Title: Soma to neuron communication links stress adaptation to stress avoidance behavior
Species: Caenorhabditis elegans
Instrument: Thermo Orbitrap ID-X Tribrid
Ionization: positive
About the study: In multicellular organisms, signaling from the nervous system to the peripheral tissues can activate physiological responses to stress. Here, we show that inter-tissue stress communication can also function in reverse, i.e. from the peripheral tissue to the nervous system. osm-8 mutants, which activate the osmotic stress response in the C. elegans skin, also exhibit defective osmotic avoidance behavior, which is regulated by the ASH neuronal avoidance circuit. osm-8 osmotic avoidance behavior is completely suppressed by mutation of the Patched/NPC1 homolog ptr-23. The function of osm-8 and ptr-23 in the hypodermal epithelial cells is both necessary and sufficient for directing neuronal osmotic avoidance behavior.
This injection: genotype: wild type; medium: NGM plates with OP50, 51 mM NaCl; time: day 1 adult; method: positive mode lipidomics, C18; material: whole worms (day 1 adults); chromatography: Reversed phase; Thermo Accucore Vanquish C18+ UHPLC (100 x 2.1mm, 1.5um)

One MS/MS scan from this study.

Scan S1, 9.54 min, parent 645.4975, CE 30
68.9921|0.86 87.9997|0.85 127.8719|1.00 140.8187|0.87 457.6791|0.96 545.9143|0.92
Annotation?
Tentative composition C32H70NO11+. The selected precursor is its M+1 isotope peak.
